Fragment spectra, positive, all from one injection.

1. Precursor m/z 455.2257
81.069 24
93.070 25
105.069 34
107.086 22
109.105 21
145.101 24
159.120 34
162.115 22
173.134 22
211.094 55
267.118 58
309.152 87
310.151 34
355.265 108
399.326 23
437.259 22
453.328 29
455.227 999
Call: Tentative composition C21H36NaO9+. Another ion of the same compound would help confirm this. Eluted at 217 s.

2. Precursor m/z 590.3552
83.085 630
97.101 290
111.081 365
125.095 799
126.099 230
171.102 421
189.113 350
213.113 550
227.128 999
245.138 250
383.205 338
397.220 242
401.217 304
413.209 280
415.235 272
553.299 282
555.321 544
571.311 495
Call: Low-mass fragments fit 171.102 C9H15O3+, 97.101 C7H13+. Eluted at 258 s.

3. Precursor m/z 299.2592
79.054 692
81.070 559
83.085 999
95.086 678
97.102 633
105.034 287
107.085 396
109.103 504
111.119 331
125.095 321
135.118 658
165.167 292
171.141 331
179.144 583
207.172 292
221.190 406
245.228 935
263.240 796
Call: Composition C18H35O3+; not identified further. Eluted at 260 s.

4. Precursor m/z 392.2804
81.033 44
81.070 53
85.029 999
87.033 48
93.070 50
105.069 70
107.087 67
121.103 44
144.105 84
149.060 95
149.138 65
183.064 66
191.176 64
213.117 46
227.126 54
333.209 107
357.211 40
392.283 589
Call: Low-mass fragments fit 93.070 C7H9+, 85.029 C4H5O2+, 81.070 C6H9+. Ranked ion formulas (unconfirmed): C23H38NO4+ (39% of fragment height). Eluted at 271 s.

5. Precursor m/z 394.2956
79.055 71 C6H7+
81.070 50 C6H9+
85.029 675 C4H5O2+
95.085 50
109.100 36
111.117 70 C8H15+
121.068 41
121.100 37
131.086 36 C10H11+
144.103 46 C7H14NO2+
155.106 48 C9H15O2+
189.153 42
191.178 82
294.220 36
333.206 52
357.227 45
392.281 218
394.296 999 precursor
Call: Tentative composition C23H40NO4+. Eluted at 272 s.

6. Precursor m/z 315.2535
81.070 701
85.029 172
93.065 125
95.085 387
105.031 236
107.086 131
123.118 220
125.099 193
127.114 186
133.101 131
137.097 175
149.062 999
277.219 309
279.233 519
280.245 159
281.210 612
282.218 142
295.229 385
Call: Composition C18H35O4+; not identified further. A better scan would help confirm this. Eluted at 275 s.

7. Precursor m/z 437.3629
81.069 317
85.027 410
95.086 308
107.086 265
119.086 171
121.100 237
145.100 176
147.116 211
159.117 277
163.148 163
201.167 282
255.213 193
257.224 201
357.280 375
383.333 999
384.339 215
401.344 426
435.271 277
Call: Low-mass fragments fit 163.148 C12H19+, 159.117 C12H15+, 119.086 C9H11+, 107.086 C8H11+, 95.086 C7H11+. Eluted at 276 s.

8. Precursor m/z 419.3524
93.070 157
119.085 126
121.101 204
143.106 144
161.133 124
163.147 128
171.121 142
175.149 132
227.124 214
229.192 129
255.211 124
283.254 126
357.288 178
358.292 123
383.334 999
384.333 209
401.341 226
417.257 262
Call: Neutral losses: H2O to 401.341. Low-mass fragments fit 161.133 C12H17+, 121.101 C9H13+, 119.085 C9H11+, 93.070 C7H9+. Eluted at 276 s.

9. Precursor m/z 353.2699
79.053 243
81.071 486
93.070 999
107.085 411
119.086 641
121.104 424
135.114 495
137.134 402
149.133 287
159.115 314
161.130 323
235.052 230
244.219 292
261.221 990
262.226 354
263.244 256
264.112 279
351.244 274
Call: Probably MG 18:3, C21H36O4, as [M+H]+. Some main peaks are unassigned, so the spectrum may be mixed. Eluted at 290 s.

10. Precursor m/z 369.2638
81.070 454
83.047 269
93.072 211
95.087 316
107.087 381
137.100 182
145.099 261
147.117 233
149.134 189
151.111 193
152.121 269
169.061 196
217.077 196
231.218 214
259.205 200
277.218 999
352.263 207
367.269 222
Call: Low-mass fragments fit 169.061 C7H9N2O3+, 147.117 C11H15+, 81.070 C6H9+. Eluted at 306 s.

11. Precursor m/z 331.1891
77.037 28
100.111 29
105.034 116 C7H5O+
106.035 26
119.050 140 C8H7O+
125.998 30
129.114 28
149.061 999 C9H9O2+
150.066 60
155.115 28
163.074 41
190.088 28
220.126 27
239.136 26
253.147 31
284.987 30
329.166 30
331.190 624 precursor
Call: Tentative composition C18H28NaO4+. A better scan would help confirm this. Eluted at 306 s.

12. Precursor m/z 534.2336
105.033 187 C7H5O+
113.059 44
149.061 999 C9H9O2+
150.064 106
151.070 21
193.087 223 C11H13O3+
307.121 46
351.151 35
531.370 56
Call: Ion C27H36NO10+, likely [M+NH4]+ of C27H32O10; structure open. Likely class: Benzene and substituted derivatives. A better scan would help confirm this. Eluted at 310 s.
Ranked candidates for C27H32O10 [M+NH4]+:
O=C(CCCC(=O)OCCOCCOC(=O)c1ccccc1)OCCOCCOC(=O)c1ccccc1 (in silico), p=0.12
not listed, p=0.88

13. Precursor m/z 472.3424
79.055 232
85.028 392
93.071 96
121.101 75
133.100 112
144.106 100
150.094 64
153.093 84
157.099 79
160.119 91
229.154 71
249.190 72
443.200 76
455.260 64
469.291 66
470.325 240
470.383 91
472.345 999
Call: Not annotated. Eluted at 312 s.

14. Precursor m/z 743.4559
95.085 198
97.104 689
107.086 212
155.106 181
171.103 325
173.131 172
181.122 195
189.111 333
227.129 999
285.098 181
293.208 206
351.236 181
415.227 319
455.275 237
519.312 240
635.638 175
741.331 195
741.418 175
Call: Low-mass fragments fit 95.085 C7H11+. Eluted at 313 s.

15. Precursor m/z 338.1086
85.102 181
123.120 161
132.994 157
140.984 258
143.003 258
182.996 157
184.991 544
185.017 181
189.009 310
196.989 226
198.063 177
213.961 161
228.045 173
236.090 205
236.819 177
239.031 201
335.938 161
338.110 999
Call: Low-mass fragments fit 85.102 C6H13+. Eluted at 418 s.

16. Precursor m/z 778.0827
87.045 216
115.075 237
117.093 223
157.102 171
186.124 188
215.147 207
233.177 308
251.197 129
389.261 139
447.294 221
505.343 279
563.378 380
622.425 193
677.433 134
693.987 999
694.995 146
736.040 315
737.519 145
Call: Low-mass fragments fit 157.102 C12H13+. Eluted at 505 s.

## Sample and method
Species: Homo sapiens
Mass spectrometer: maXis
Preparation in this study: Stool extracted with 90% ethanol, diluted 2x, injected in 50% methanol; C18 reversed-phase UHPLC, Bruker maXis Impact QTOF, positive mode LC-MS/MS.
Run details: material: stool; cesarean delivery: Yes; treatment: antibiotic use: <6 months; extract: 90% ethanol; clinical group: rotavirus vaccine responder
Project: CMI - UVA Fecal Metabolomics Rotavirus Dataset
